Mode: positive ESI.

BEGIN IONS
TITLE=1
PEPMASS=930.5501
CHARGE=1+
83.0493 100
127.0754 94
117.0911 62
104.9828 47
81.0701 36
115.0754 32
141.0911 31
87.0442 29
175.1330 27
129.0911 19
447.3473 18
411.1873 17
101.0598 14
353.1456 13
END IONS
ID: Small ions: 141.0911 C8H13O2+, 129.0911 C7H13O2+, 127.0754 C7H11O2+, 117.0911 C6H13O2+, 115.0754 C6H11O2+, 101.0598 C5H9O2+, 87.0442 C4H7O2+, 83.0493 C5H7O+, 81.0701 C6H9+. RT = 8.5 min

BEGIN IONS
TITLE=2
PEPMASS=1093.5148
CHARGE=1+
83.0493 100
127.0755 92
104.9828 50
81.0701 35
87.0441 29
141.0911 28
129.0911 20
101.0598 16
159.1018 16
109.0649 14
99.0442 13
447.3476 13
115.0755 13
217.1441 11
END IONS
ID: Small ions: 159.1018 C8H15O3+, 141.0911 C8H13O2+, 129.0911 C7H13O2+, 127.0755 C7H11O2+, 115.0755 C6H11O2+, 109.0649 C7H9O+, 101.0598 C5H9O2+, 99.0442 C5H7O2+, 87.0441 C4H7O2+, 83.0493 C5H7O+, 81.0701 C6H9+. RT = 8.5 min

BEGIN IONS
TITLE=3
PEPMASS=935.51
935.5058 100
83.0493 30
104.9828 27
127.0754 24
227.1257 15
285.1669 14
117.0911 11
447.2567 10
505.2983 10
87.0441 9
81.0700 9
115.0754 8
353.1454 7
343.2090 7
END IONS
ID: Small ions: 127.0754 C7H11O2+, 117.0911 C6H13O2+, 115.0754 C6H11O2+, 87.0441 C4H7O2+, 83.0493 C5H7O+, 81.0700 C6H9+. RT = 8.5 min

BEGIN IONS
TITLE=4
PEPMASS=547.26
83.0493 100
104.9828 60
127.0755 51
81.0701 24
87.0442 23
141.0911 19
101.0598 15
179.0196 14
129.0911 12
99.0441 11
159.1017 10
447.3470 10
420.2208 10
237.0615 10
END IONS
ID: Small ions: 159.1017 C8H15O3+, 141.0911 C8H13O2+, 129.0911 C7H13O2+, 127.0755 C7H11O2+, 101.0598 C5H9O2+, 99.0441 C5H7O2+, 87.0442 C4H7O2+, 83.0493 C5H7O+, 81.0701 C6H9+. RT = 8.5 min

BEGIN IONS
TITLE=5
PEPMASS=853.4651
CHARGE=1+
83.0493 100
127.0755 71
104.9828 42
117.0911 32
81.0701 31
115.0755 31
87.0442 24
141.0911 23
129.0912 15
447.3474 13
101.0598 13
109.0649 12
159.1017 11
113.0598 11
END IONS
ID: Small ions: 159.1017 C8H15O3+, 141.0911 C8H13O2+, 129.0912 C7H13O2+, 127.0755 C7H11O2+, 117.0911 C6H13O2+, 115.0755 C6H11O2+, 113.0598 C6H9O2+, 109.0649 C7H9O+, 101.0598 C5H9O2+, 87.0442 C4H7O2+, 83.0493 C5H7O+, 81.0701 C6H9+. RT = 8.6 min

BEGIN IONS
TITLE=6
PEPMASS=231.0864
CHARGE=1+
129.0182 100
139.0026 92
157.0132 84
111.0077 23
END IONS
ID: Small ions: 111.0077 C5H3O3+. RT = 8.6 min

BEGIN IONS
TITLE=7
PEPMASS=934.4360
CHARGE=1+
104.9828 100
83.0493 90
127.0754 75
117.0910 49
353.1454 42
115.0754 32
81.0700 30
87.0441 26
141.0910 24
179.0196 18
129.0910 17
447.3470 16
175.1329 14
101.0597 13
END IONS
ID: Small ions: 129.0910 C7H13O2+, 127.0754 C7H11O2+, 117.0910 C6H13O2+, 115.0754 C6H11O2+, 101.0597 C5H9O2+, 87.0441 C4H7O2+, 83.0493 C5H7O+, 81.0700 C6H9+. RT = 8.6 min

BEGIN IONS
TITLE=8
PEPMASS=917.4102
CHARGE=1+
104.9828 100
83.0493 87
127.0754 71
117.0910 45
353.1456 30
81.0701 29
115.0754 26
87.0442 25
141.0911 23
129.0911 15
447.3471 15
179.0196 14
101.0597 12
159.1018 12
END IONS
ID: Small ions: 159.1018 C8H15O3+, 141.0911 C8H13O2+, 129.0911 C7H13O2+, 127.0754 C7H11O2+, 117.0910 C6H13O2+, 115.0754 C6H11O2+, 101.0597 C5H9O2+, 87.0442 C4H7O2+, 83.0493 C5H7O+, 81.0701 C6H9+. RT = 8.6 min

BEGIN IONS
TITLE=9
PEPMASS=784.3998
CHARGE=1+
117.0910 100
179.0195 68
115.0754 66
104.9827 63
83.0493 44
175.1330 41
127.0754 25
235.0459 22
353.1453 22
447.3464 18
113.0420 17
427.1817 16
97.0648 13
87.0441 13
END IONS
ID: Small ions: 115.0754 C6H11O2+, 97.0648 C6H9O+, 87.0441 C4H7O2+, 83.0493 C5H7O+. RT = 8.6 min

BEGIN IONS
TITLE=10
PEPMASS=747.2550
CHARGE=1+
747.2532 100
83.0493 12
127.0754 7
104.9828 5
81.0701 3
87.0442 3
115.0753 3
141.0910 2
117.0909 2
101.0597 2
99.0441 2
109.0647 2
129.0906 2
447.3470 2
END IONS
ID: Small ions: 127.0754 C7H11O2+, 101.0597 C5H9O2+, 99.0441 C5H7O2+, 87.0442 C4H7O2+, 83.0493 C5H7O+, 81.0701 C6H9+. RT = 8.7 min

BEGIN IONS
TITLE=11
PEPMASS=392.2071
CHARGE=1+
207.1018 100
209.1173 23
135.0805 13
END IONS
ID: Small ions: 135.0805 C9H11O+. RT = 8.7 min

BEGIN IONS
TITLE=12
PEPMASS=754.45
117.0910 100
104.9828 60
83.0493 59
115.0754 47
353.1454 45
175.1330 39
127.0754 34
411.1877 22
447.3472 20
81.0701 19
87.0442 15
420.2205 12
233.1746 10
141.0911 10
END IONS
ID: Small ions: 141.0911 C8H13O2+, 127.0754 C7H11O2+, 117.0910 C6H13O2+, 115.0754 C6H11O2+, 87.0442 C4H7O2+, 83.0493 C5H7O+, 81.0701 C6H9+. RT = 8.7 min

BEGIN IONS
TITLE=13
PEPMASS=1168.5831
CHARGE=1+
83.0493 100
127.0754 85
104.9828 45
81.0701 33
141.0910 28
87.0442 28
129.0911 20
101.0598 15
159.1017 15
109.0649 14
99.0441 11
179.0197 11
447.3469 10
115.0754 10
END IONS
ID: Small ions: 159.1017 C8H15O3+, 141.0910 C8H13O2+, 129.0911 C7H13O2+, 127.0754 C7H11O2+, 115.0754 C6H11O2+, 109.0649 C7H9O+, 101.0598 C5H9O2+, 99.0441 C5H7O2+, 87.0442 C4H7O2+, 83.0493 C5H7O+, 81.0701 C6H9+. RT = 8.7 min

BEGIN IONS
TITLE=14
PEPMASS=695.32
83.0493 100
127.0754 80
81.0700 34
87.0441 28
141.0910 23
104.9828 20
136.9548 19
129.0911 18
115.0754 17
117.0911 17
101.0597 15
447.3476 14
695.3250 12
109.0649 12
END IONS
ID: Small ions: 129.0911 C7H13O2+, 127.0754 C7H11O2+, 117.0911 C6H13O2+, 115.0754 C6H11O2+, 109.0649 C7H9O+, 101.0597 C5H9O2+, 87.0441 C4H7O2+, 83.0493 C5H7O+, 81.0700 C6H9+. RT = 8.8 min

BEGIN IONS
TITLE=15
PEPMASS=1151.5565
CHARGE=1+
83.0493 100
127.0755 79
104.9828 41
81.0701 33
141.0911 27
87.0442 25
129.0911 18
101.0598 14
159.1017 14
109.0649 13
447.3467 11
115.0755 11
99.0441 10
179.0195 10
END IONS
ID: Small ions: 159.1017 C8H15O3+, 141.0911 C8H13O2+, 129.0911 C7H13O2+, 127.0755 C7H11O2+, 115.0755 C6H11O2+, 109.0649 C7H9O+, 101.0598 C5H9O2+, 99.0441 C5H7O2+, 87.0442 C4H7O2+, 83.0493 C5H7O+, 81.0701 C6H9+. RT = 8.8 min

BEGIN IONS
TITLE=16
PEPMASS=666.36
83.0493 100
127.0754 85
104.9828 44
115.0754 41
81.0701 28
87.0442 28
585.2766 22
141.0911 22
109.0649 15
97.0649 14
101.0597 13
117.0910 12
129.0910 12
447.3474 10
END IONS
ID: Small ions: 141.0911 C8H13O2+, 129.0910 C7H13O2+, 127.0754 C7H11O2+, 115.0754 C6H11O2+, 109.0649 C7H9O+, 101.0597 C5H9O2+, 97.0649 C6H9O+, 87.0442 C4H7O2+, 83.0493 C5H7O+, 81.0701 C6H9+. RT = 8.8 min

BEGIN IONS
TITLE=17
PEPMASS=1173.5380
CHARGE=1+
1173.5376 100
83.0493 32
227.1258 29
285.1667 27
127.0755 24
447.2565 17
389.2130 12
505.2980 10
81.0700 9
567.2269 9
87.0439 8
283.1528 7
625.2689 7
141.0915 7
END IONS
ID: Small ions: 141.0915 C8H13O2+, 127.0755 C7H11O2+, 87.0439 C4H7O2+, 83.0493 C5H7O+, 81.0700 C6H9+. RT = 8.8 min

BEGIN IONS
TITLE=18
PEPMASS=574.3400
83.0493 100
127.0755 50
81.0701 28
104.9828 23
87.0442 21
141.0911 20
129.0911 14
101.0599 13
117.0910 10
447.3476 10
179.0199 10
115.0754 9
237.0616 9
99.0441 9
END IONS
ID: Small ions: 141.0911 C8H13O2+, 129.0911 C7H13O2+, 127.0755 C7H11O2+, 117.0910 C6H13O2+, 115.0754 C6H11O2+, 101.0599 C5H9O2+, 99.0441 C5H7O2+, 87.0442 C4H7O2+, 83.0493 C5H7O+, 81.0701 C6H9+. RT = 8.9 min

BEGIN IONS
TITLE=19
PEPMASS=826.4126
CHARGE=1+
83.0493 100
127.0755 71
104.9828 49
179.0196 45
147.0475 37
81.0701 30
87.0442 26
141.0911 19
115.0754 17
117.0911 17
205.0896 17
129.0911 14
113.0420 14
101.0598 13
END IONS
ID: Small ions: 141.0911 C8H13O2+, 129.0911 C7H13O2+, 127.0755 C7H11O2+, 117.0911 C6H13O2+, 115.0754 C6H11O2+, 101.0598 C5H9O2+, 87.0442 C4H7O2+, 83.0493 C5H7O+, 81.0701 C6H9+. RT = 8.9 min

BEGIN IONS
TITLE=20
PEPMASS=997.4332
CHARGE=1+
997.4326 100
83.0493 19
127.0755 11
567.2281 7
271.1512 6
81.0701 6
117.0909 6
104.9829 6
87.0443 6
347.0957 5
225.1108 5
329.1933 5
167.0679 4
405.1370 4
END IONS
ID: Small ions: 127.0755 C7H11O2+, 87.0443 C4H7O2+, 83.0493 C5H7O+, 81.0701 C6H9+. RT = 8.9 min

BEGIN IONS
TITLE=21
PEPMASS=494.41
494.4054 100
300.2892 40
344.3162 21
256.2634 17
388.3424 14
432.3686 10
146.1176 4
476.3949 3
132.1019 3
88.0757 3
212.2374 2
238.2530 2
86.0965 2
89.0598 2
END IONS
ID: Small ions: 89.0598 C4H9O2+, 88.0757 C4H10NO+, 86.0965 C5H12N+. RT = 9.0 min

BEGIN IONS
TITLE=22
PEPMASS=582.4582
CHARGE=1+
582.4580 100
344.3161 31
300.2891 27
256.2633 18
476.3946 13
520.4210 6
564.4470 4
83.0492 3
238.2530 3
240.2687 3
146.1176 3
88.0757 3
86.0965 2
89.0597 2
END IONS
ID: Small ions: 89.0597 C4H9O2+, 88.0757 C4H10NO+, 86.0965 C5H12N+, 83.0492 C5H7O+. RT = 9.0 min

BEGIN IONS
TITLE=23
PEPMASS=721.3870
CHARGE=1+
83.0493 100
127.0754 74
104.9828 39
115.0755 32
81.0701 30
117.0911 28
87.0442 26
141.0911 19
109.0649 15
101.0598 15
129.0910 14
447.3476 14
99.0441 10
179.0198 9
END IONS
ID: Small ions: 141.0911 C8H13O2+, 129.0910 C7H13O2+, 127.0754 C7H11O2+, 117.0911 C6H13O2+, 115.0755 C6H11O2+, 109.0649 C7H9O+, 101.0598 C5H9O2+, 99.0441 C5H7O2+, 87.0442 C4H7O2+, 83.0493 C5H7O+, 81.0701 C6H9+. RT = 9.0 min

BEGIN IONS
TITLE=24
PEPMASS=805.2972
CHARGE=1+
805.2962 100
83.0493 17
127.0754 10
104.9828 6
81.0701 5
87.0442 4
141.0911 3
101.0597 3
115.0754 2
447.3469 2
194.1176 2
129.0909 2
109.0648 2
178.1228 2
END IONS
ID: Small ions: 141.0911 C8H13O2+, 127.0754 C7H11O2+, 109.0648 C7H9O+, 101.0597 C5H9O2+, 87.0442 C4H7O2+, 83.0493 C5H7O+, 81.0701 C6H9+. RT = 9.0 min

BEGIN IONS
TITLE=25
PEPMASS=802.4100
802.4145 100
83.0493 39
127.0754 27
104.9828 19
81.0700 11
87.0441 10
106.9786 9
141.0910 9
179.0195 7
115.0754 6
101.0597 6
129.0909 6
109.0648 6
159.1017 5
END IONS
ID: Small ions: 159.1017 C8H15O3+, 127.0754 C7H11O2+, 115.0754 C6H11O2+, 109.0648 C7H9O+, 87.0441 C4H7O2+, 83.0493 C5H7O+, 81.0700 C6H9+. RT = 9.0 min

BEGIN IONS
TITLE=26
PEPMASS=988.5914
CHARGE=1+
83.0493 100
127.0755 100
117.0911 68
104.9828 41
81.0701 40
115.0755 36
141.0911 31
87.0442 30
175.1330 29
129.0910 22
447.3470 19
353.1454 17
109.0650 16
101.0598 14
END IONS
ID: Small ions: 141.0911 C8H13O2+, 129.0910 C7H13O2+, 127.0755 C7H11O2+, 117.0911 C6H13O2+, 115.0755 C6H11O2+, 109.0650 C7H9O+, 101.0598 C5H9O2+, 87.0442 C4H7O2+, 83.0493 C5H7O+, 81.0701 C6H9+. RT = 9.1 min

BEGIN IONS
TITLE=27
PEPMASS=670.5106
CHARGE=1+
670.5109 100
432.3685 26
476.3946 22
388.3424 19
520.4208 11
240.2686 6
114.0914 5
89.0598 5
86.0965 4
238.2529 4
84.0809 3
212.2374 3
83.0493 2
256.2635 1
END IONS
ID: Small ions: 114.0914 C6H12NO+, 89.0598 C4H9O2+, 86.0965 C5H12N+, 84.0809 C5H10N+, 83.0493 C5H7O+. Possible markers: 89.0598 (polyethylene glycol unit), 86.0965 (leucine or isoleucine immonium). RT = 9.1 min

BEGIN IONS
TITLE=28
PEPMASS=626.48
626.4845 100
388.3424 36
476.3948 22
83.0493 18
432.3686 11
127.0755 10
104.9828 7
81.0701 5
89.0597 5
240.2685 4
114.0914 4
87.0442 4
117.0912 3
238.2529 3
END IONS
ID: Small ions: 127.0755 C7H11O2+, 117.0912 C6H13O2+, 114.0914 C6H12NO+, 89.0597 C4H9O2+, 87.0442 C4H7O2+, 83.0493 C5H7O+, 81.0701 C6H9+. RT = 9.1 min

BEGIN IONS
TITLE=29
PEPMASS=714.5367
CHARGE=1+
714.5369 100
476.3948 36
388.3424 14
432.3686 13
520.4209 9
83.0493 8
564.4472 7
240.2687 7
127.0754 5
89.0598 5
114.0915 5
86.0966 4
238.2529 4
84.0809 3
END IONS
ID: Small ions: 127.0754 C7H11O2+, 114.0915 C6H12NO+, 89.0598 C4H9O2+, 86.0966 C5H12N+, 84.0809 C5H10N+, 83.0493 C5H7O+. RT = 9.1 min

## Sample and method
Source given for the study: environmental samples
MS platform: Q Exactive
Preparation in this study: Dissolved organic matter extracted by solid phase extraction (PPL); untargeted LC-MS/MS on a Q Exactive.
Material: coral reef dissolved organic matter (PPL extract)
Setting: coral reef incubation experiment
Extract: solid phase extraction PPL
Project: Coral reef DOM - REACTOME Hawaii 2017
